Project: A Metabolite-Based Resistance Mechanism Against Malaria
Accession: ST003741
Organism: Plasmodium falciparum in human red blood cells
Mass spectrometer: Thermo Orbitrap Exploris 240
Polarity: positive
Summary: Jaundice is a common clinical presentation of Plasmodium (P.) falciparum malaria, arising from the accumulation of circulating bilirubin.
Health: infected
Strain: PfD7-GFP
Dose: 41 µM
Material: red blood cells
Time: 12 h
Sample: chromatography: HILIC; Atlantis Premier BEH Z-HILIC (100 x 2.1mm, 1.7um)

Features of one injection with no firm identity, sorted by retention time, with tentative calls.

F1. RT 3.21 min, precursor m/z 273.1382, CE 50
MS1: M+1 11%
(180.0808 100%) = C13H10N+
(167.0735 69%) = C12H9N+•
(273.1398 51%) = precursor
(89.7180 28%)
(89.5609 26%)
(189.5854 25%)
Interpretation: C19H17N2+; most likely C19H16N2 as [M+H]+. No structure assigned. Estimated probability 0.88.
Ranked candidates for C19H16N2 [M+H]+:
0.30 9-(2-pyridin-2-ylethyl)carbazole, c1ccc(CCn2c3ccccc3c3ccccc32)nc1
0.18 9-(2-pyridin-4-ylethyl)carbazole, c1ccc2c(c1)c1ccccc1n2CCc1ccncc1
0.05 3-(carbazol-9-ylmethyl)aniline, Nc1cccc(Cn2c3ccccc3c3ccccc32)c1
0.47 other

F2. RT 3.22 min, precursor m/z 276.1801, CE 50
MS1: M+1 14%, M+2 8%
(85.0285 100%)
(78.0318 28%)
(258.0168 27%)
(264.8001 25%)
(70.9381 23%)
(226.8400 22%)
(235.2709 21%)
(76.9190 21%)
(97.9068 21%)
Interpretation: Ion formula probably C13H26NO5+. Much of the strong signal is not assigned to this ion.

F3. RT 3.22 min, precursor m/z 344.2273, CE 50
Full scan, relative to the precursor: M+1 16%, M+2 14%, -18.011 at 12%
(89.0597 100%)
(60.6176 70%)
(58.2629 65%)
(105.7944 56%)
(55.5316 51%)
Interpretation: Ion formula probably C14H34NO8+. This scan alone may not settle the call. Much of the strong signal is not assigned to this ion.

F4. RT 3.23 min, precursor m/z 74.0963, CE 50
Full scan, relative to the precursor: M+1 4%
(74.0963 100%) = precursor
(46.0650 11%) = C2H8N+
(57.0696 1%) = C4H9+
(56.0495 1%)
(44.0494 1%) = C2H6N+
Interpretation: The ion is C4H12N+. May be an in-source fragment. Estimated probability 1.00.

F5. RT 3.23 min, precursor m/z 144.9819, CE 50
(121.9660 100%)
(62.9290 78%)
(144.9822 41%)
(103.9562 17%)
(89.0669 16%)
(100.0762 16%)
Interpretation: Likely inorganic or metal-containing ion. Estimated probability 0.65.

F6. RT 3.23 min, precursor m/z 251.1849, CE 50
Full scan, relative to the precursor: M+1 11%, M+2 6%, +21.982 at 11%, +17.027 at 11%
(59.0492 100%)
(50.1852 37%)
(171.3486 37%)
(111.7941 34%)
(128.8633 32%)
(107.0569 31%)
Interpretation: The ion is C12H27O5+. Much of the strong signal is not assigned to this ion.

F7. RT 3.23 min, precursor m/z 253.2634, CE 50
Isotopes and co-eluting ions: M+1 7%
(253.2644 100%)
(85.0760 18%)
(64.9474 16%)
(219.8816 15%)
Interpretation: Ion formula probably C16H33N2+. This scan alone may not settle the call.

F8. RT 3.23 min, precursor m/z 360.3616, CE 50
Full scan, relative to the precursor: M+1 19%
(91.0544 100%) = C7H7+
(360.3638 79%) = precursor
(79.3146 28%)
(58.5706 24%)
(65.8222 23%)
Interpretation: The ion is C25H46N+. Class: Benzene and substituted derivatives. This scan alone may not settle the call. Estimated probability 0.98.

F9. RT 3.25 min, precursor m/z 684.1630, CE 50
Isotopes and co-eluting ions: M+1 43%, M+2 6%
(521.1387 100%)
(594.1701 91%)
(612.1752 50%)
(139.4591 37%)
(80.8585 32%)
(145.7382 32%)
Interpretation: Likely siloxane background ion. This scan alone may not settle the call. Estimated probability 0.93.

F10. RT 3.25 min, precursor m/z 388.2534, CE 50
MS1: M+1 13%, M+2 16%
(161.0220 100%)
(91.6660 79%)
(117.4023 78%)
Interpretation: Ion formula probably C16H38NO9+. This scan alone may not settle the call. Much of the strong signal is not assigned to this ion.

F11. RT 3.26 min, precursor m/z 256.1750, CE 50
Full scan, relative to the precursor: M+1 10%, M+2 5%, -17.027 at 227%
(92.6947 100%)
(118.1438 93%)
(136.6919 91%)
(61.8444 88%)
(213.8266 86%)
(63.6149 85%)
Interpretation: The ion is C10H26NO6+. Another ion of the same compound would help confirm this. Much of the strong signal is not assigned to this ion.

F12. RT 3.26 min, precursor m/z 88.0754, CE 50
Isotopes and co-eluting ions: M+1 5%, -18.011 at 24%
(88.0755 100%) = precursor
(70.0652 44%) = C4H8N+
(70.8950 11%)
(43.0181 10%) = C2H3O+
(61.9368 9%)
Interpretation: C4H10NO+; most likely C4H9NO as [M+H]+. No structure assigned. Estimated probability 0.84.
Ranked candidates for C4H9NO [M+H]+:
0.14 2-(1-Aziridinyl)ethanol, OCCN1CC1
0.04 3-aminobut-3-en-2-ol, C=C(N)C(C)O
0.82 other

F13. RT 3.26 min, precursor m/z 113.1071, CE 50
(113.1073 100%) = precursor
(70.0653 11%) = C4H8N+
(96.0812 11%) = C6H10N+
(44.7051 6%)
Interpretation: The ion is C6H13N2+. Estimated probability 1.00.
Ranked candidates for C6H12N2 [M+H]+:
0.06 2,4,5-trimethyl-2,3-dihydro-1H-imidazole, CC1=C(C)NC(C)N1
0.06 5,6-dimethyl-1,2,3,6-tetrahydropyrazine, CC1=NCCNC1C
0.06 1,2,3,6,7,8-hexahydro-1,4-diazocine, C1=NCCNCCC1
0.03 1-[(2R)-pyrrolidin-2-yl]ethanimine, CC(=N)C1CCCN1
0.79 other

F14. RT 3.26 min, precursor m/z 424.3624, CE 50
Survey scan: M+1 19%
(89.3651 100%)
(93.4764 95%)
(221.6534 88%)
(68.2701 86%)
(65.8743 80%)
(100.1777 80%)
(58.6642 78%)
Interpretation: Ion formula probably C22H50NO6+. This scan alone may not settle the call. Much of the strong signal is not assigned to this ion.

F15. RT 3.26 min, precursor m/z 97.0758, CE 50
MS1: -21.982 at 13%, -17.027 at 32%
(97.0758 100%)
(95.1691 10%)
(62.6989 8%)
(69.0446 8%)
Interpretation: The ion is C5H9N2+. This scan alone may not settle the call.
